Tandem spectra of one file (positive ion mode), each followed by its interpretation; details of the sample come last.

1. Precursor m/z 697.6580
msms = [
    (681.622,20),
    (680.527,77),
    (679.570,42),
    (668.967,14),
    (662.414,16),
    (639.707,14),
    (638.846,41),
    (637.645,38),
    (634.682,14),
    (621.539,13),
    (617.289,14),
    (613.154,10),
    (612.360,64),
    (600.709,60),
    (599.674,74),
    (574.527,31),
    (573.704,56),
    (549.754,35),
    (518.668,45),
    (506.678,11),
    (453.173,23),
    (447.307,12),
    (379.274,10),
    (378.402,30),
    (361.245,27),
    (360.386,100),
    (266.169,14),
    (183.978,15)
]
Composition C44H86N2NaO2+; not identified further. This ion alone may not settle the call. Some main peaks are unassigned, so the spectrum may be mixed. RT 2324 s.

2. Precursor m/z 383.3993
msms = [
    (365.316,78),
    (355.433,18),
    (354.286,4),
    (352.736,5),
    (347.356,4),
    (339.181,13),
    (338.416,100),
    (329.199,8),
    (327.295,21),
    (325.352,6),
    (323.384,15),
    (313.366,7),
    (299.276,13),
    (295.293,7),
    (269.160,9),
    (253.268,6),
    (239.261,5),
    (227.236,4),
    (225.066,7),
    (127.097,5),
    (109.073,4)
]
Composition C24H51N2O+; not identified further. A better scan would help confirm this. RT 2319 s.

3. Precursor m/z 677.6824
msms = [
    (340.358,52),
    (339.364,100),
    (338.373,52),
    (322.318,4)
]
Ion formula probably C44H87N2O2+. What was isolated is the M+2 isotope of that ion. RT 2325 s.

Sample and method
Organism or sample type: Homo sapiens
MS platform: LTQ Orbitrap Velos
This injection: material: primary lung fibroblasts; time: 48 h; treatment: mock infection (no virus); method: lipidomics LC-MS/MS, positive mode, HSS T3, LTQ Orbitrap Velos
Study: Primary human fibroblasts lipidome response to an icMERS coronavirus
